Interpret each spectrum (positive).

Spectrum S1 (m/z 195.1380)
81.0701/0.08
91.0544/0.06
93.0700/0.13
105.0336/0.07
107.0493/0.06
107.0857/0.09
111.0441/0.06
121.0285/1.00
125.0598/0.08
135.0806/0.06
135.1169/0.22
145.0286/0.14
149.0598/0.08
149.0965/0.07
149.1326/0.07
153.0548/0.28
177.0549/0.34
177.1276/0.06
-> The ion is C12H19O2+. Much of the strong signal is not assigned to this ion. Elutes at 0.5 min.

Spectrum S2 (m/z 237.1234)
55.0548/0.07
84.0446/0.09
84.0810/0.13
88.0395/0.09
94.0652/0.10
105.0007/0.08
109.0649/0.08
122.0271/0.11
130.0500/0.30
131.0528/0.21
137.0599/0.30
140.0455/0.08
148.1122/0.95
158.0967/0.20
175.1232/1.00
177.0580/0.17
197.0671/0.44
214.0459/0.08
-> C12H17N2O3+; most likely C12H16N2O3 as [M+H]+. No structure assigned. Elutes at 1.0 min.
Annotated peaks: m/z 175.1232 C11H15N2+; m/z 158.0967 C11H12N+; m/z 148.1122 C10H14N+; m/z 137.0599 C8H9O2+; m/z 130.0500 C5H8NO3+; m/z 109.0649 C7H9O+; m/z 94.0652 C6H8N+; m/z 88.0395 C3H6NO2+; m/z 84.0810 C5H10N+; m/z 84.0446 C4H6NO+; m/z 55.0548 C4H7+

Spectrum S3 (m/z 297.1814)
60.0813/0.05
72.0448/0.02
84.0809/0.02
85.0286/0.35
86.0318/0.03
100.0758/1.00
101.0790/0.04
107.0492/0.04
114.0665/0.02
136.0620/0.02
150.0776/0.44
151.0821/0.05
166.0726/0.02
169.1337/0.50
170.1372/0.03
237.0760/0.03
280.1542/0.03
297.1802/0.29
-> Ion formula probably C15H25N2O4+. A better scan would help confirm this. Elutes at 0.9 min.
Annotated peaks: m/z 297.1802 C15H25N2O4+ precursor; m/z 169.1337 C9H17N2O+; m/z 100.0758 C5H10NO+; m/z 85.0286 C4H5O2+; m/z 60.0813 C3H10N+

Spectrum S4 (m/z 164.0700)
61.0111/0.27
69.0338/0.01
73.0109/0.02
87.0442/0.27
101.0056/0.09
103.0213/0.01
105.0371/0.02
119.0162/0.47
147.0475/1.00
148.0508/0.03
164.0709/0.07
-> Ion formula probably C9H10NO2+. A better scan would help confirm this. Much of the strong signal is not assigned to this ion. Elutes at 0.6 min.

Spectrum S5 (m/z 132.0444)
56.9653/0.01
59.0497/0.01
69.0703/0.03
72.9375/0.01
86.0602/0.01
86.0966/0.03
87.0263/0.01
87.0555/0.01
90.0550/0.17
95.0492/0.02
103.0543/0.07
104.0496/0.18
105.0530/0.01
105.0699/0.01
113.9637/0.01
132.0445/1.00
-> The ion is C8H6NO+. Another ion of the same compound would help confirm this. Elutes at 0.8 min.

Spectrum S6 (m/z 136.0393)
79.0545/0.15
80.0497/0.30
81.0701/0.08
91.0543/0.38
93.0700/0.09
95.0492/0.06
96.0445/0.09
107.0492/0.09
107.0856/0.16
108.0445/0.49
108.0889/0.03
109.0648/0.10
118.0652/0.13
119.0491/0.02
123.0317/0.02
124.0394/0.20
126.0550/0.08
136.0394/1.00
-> The ion is C7H6NO2+. Elutes at 0.9 min.

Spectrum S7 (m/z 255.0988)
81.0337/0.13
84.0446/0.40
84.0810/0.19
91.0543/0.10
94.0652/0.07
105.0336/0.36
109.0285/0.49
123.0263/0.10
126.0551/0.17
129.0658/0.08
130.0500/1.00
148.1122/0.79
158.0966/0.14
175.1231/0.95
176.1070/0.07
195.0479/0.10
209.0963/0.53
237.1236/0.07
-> Ion formula probably C11H15N2O5+. A better scan would help confirm this. Elutes at 0.8 min.
Annotated peaks: m/z 148.1122 C10H14N+; m/z 130.0500 C5H8NO3+; m/z 129.0658 C5H9N2O2+; m/z 126.0551 C6H8NO2+; m/z 109.0285 C6H5O2+; m/z 105.0336 C7H5O+; m/z 94.0652 C6H8N+; m/z 91.0543 C7H7+; m/z 84.0810 C5H10N+; m/z 84.0446 C4H6NO+; m/z 81.0337 C5H5O+

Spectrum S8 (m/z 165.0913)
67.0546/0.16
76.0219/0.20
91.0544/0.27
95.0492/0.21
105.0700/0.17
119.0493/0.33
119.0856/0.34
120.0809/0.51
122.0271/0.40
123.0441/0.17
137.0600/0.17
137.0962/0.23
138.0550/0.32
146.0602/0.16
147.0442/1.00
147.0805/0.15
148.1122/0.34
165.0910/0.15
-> Precursor loses CO to 137.0962, C2H4 to 137.0600, CH2O2 to 119.0856, C2H6O to 119.0493. By mass alone: 137.0962 C9H13O+, 120.0809 C8H10N+, 119.0856 C9H11+, 105.0700 C8H9+, 95.0492 C6H7O+, 91.0544 C7H7+, 67.0546 C5H7+. Commonly read as 120.0809 (phenylalanine immonium), 91.0544 (benzyl or tropylium), though other structures fit. No formula scored well. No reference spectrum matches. Elutes at 1.2 min.

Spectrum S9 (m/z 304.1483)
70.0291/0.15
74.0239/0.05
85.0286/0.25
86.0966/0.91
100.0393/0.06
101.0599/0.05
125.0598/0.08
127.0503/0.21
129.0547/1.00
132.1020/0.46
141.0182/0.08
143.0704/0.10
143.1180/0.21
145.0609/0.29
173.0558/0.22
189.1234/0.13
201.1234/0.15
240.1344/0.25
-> By mass alone: 101.0599 C5H9O2+, 100.0393 C4H6NO2+, 86.0966 C5H12N+, 85.0286 C4H5O2+, 74.0239 C2H4NO2+, 70.0291 C3H4NO+. Commonly read as 86.0966 (leucine or isoleucine immonium), though other structures fit. No formula scored well. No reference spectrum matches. Elutes at 0.6 min.

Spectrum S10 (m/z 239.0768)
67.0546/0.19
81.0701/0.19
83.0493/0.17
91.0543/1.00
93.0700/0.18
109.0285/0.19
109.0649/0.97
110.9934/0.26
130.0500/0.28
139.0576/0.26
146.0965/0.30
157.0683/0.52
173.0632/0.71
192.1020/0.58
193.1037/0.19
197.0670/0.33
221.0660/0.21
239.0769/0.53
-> Precursor loses H2O to 221.0660, C2H2O to 197.0670. By mass alone: 130.0500 C5H8NO3+. No formula scored well. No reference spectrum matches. Elutes at 0.7 min.

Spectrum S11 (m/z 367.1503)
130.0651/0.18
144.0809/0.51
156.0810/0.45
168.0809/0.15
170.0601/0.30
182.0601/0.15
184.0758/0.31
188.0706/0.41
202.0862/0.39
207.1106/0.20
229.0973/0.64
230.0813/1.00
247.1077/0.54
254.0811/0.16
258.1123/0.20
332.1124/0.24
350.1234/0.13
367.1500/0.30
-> Precursor loses NH3 to 350.1234, H2O + NH3 to 332.1124. Formula candidates: C17H23N2O7+ (97% of fragment height). If right, neutral C17H22N2O7, [M+H]+. If C17H23N2O7+: assigned ions: 350.1234 C17H20NO7+, 332.1124 C17H18NO6+, 258.1123 C15H16NO3+, 254.0811 C15H12NO3+, 247.1077 C13H15N2O3+, 230.0813 C13H12NO3+, 229.0973 C13H13N2O2+, 202.0862 C12H12NO2+, 188.0706 C11H10NO2+, 184.0758 C12H10NO+, 182.0601 C12H8NO+, 170.0601 C11H8NO+, 168.0809 C12H10N+, 156.0810 C11H10N+, 144.0809 C10H10N+, 130.0651 C9H8N+. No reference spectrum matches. Elutes at 0.6 min.

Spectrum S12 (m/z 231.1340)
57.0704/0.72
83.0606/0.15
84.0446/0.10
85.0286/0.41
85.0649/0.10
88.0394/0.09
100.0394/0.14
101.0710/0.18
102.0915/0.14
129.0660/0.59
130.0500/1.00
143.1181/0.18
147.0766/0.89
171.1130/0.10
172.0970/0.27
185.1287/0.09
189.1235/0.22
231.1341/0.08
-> Tentatively valerylglutamine, CCCCC(=O)NC(CCC(N)=O)C(=O)O or a related isomer (C10H18N2O4, [M+H]+). Elutes at 0.9 min.
Annotated peaks: m/z 231.1341 C10H19N2O4+ precursor; m/z 189.1235 C8H17N2O3+; m/z 185.1287 C9H17N2O2+; m/z 172.0970 C8H14NO3+; m/z 171.1130 C8H15N2O2+; m/z 147.0766 C5H11N2O3+; m/z 143.1181 C7H15N2O+; m/z 130.0500 C5H8NO3+; m/z 129.0660 C5H9N2O2+; m/z 102.0915 C5H12NO+; m/z 101.0710 C4H9N2O+; m/z 100.0394 C4H6NO2+; m/z 88.0394 C3H6NO2+; m/z 85.0649 C5H9O+; m/z 85.0286 C4H5O2+; m/z 84.0446 C4H6NO+; m/z 83.0606 C4H7N2+; m/z 57.0704 C4H9+

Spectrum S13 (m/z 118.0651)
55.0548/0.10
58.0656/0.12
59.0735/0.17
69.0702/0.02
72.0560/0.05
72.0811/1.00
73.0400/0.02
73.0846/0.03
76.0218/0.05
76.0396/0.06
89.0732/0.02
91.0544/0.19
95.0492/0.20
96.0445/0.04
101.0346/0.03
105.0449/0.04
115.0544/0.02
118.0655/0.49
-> The ion is C8H8N+. Elutes at 1.1 min.

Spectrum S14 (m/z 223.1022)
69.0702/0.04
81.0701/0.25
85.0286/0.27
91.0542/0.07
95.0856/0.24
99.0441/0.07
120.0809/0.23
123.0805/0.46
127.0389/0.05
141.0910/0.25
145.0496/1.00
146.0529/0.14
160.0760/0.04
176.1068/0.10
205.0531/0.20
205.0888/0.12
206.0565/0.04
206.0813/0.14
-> By mass alone: 120.0809 C8H10N+. Commonly read as 120.0809 (phenylalanine immonium), though other structures fit. No formula scored well. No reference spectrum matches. Elutes at 0.7 min.

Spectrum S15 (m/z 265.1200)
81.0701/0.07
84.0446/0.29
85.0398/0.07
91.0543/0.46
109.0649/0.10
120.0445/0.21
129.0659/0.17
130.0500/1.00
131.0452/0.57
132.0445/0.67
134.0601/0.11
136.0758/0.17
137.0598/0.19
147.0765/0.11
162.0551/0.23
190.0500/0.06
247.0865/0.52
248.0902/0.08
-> C13H17N2O4+; most likely C13H16N2O4 as [M+H]+. No structure assigned. Elutes at 1.2 min.
Annotated peaks: m/z 190.0500 C10H8NO3+; m/z 162.0551 C9H8NO2+; m/z 147.0765 C5H11N2O3+; m/z 137.0598 C8H9O2+; m/z 136.0758 C8H10NO+; m/z 134.0601 C8H8NO+; m/z 132.0445 C8H6NO+; m/z 131.0452 C4H7N2O3+; m/z 130.0500 C5H8NO3+; m/z 129.0659 C5H9N2O2+; m/z 120.0445 C7H6NO+; m/z 109.0649 C7H9O+; m/z 91.0543 C7H7+; m/z 85.0398 C3H5N2O+; m/z 84.0446 C4H6NO+; m/z 81.0701 C6H9+
Ranked candidates for C13H16N2O4 [M+H]+: Phenylacetylglutamine, NC(=O)CCC(NC(=O)Cc1ccccc1)C(=O)O 10%; none of these 90%

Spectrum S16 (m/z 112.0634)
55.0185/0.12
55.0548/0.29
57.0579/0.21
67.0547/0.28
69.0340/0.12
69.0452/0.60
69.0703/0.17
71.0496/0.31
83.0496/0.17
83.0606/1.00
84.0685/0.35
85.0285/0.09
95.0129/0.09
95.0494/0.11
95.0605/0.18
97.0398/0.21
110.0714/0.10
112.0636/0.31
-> Precursor loses CO to 84.0685. By mass alone: 97.0398 C4H5N2O+, 95.0605 C5H7N2+, 83.0606 C4H7N2+, 83.0496 C5H7O+, 71.0496 C4H7O+, 69.0452 C3H5N2+, 69.0340 C4H5O+, 67.0547 C5H7+, 55.0548 C4H7+, 55.0185 C3H3O+. No formula scored well. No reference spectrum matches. Elutes at 0.5 min.

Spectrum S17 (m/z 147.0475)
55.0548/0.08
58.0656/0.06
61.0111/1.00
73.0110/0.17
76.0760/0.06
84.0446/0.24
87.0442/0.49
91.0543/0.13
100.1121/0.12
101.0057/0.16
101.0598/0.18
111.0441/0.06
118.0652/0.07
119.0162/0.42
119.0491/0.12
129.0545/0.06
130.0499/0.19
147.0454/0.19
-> Ion formula probably C6H11O2S+. A better scan would help confirm this. Elutes at 0.7 min.
Annotated peaks: m/z 119.0162 C4H7O2S+; m/z 111.0441 C6H7O2+; m/z 101.0598 C5H9O2+; m/z 101.0057 C4H5OS+; m/z 87.0442 C4H7O2+; m/z 73.0110 C3H5S+; m/z 61.0111 C2H5S+; m/z 55.0548 C4H7+

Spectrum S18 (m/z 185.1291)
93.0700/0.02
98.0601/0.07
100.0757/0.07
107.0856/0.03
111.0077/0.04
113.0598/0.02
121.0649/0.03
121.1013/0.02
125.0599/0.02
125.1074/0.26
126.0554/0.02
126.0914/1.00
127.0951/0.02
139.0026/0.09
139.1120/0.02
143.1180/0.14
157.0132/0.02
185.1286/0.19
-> C9H17N2O2+; most likely C9H16N2O2 as [M+H]+. No structure assigned. Elutes at 0.9 min.
Annotated peaks: m/z 185.1286 C9H17N2O2+ precursor; m/z 143.1180 C7H15N2O+; m/z 126.0914 C7H12NO+; m/z 125.1074 C7H13N2+; m/z 100.0757 C5H10NO+; m/z 98.0601 C5H8NO+
Ranked candidates for C9H16N2O2 [M+H]+: N-[3-(2-oxopyrrolidin-1-yl)propyl]acetamide, CC(=O)NCCCN1CCCC1=O 35%; none of these 65%

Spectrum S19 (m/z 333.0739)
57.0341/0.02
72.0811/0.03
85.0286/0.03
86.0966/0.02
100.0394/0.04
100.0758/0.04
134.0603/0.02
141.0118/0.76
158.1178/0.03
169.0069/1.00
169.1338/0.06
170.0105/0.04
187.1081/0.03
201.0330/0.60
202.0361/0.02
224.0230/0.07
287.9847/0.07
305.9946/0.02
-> [M+H]+ of C12H16N2O7S, probably COC(=O)Cc1cn(C2OC(CO)C(O)C2O)c(=S)[nH]c1=O. Class: Pyrimidine nucleosides. Elutes at 0.9 min.
Annotated peaks: m/z 224.0230 C6H10NO6S+; m/z 201.0330 C7H9N2O3S+ (*n1cc(CC(=O)OC)c(=O)[nH]c1=S); m/z 169.1338 C9H17N2O+; m/z 169.0069 C6H5N2O2S+; m/z 141.0118 C5H5N2OS+; m/z 100.0758 C5H10NO+
Ranked candidates: COC(=O)Cc1cn(C2OC(CO)C(O)C2O)c(=S)[nH]c1=O as [M+H]+ 73%; COC(=O)CSc1[nH]c(=O)cc[n+]1C1OC(CO)C(O)C1O as [M+H]+ 4%; none of these 23%

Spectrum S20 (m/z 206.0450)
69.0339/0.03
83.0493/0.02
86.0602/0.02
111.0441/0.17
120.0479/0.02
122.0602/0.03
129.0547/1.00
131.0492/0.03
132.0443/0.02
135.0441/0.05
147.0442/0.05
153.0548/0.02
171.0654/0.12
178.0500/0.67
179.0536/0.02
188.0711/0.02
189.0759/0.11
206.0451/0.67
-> C10H8NO4+; most likely C10H7NO4 as [M+H]+. No structure assigned. Elutes at 1.2 min.

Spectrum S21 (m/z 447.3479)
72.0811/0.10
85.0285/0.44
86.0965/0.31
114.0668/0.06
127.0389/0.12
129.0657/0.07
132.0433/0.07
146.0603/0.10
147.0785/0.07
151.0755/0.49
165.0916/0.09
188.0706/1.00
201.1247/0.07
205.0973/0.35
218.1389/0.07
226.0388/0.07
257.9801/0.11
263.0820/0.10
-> By mass alone: 129.0657 C5H9N2O2+, 86.0965 C5H12N+, 85.0285 C4H5O2+, 72.0811 C4H10N+. Commonly read as 86.0965 (leucine or isoleucine immonium), though other structures fit. No formula scored well. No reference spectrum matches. Elutes at 1.1 min.

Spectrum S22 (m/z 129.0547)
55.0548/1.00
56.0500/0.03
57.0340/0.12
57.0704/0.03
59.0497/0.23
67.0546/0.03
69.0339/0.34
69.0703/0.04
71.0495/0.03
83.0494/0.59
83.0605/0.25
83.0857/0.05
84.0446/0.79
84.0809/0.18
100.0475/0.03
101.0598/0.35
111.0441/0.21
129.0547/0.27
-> Precursor loses CO to 101.0598, CH2O2 to 83.0494, C2H4O2 to 69.0339, C2H2O3 to 55.0548. By mass alone: 84.0446 C4H6NO+, 83.0605 C4H7N2+, 83.0494 C5H7O+, 69.0339 C4H5O+, 59.0497 C3H7O+, 57.0340 C3H5O+, 55.0548 C4H7+. Commonly read as 84.0446 (glutamate or glutamine fragment), though other structures fit. No formula scored well. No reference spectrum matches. Elutes at 0.7 min.

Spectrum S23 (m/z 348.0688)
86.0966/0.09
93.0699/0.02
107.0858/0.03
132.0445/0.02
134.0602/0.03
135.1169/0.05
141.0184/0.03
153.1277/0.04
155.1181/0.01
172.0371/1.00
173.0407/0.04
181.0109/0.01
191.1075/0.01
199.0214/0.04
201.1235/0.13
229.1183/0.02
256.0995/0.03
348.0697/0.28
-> C14H15NNaO8+; most likely C14H15NO8 as [M+Na]+. No structure assigned. Elutes at 0.9 min.
Annotated peaks: m/z 348.0697 C14H15NNaO8+ precursor; m/z 199.0214 C6H8NaO6+; m/z 172.0371 C8H7NNaO2+
Ranked candidates for C14H15NO8 [M+Na]+: Dihyroxy-1H-indole glucuronide I, O=C(O)C1OC(Oc2cc3[nH]ccc3cc2O)C(O)C(O)C1O 8%; O=C1Nc2ccccc2C1OC1OC(C(=O)O)C(O)C(O)C1O (in silico) 5%; none of these 87%

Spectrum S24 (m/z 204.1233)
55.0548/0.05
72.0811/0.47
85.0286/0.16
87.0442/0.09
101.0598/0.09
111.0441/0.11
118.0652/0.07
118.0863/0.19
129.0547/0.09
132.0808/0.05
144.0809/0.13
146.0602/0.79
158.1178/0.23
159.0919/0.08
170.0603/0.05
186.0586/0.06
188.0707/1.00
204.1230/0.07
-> The ion is C9H18NO4+. Much of the strong signal is not assigned to this ion. Elutes at 1.0 min.

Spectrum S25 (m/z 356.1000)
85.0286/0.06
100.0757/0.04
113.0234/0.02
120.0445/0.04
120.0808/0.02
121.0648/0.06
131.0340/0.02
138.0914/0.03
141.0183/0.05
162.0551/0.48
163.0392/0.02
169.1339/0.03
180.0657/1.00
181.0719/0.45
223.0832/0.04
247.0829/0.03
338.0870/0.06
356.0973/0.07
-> C15H18NO9+; most likely C15H17NO9 as [M+H]+. No structure assigned. Class: Organooxygen compounds. Elutes at 0.7 min.
Annotated peaks: m/z 356.0973 C15H18NO9+ precursor; m/z 338.0870 C15H16NO8+; m/z 180.0657 C9H10NO3+; m/z 162.0551 C9H8NO2+; m/z 141.0183 C6H5O4+; m/z 121.0648 C8H9O+; m/z 120.0445 C7H6NO+; m/z 85.0286 C4H5O2+

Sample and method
Species: Homo sapiens
MS platform: Q Exactive
Preparation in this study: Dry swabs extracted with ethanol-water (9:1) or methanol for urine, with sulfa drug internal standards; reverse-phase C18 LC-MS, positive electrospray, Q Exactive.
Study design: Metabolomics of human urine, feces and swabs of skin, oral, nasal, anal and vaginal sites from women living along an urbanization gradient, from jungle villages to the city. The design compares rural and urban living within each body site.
Extract: methanol
Method: C18 positive ESI, Q Exactive
Clinical group: healthy
Material: urine
Study: Amerindians UrbanizationGradient
Repository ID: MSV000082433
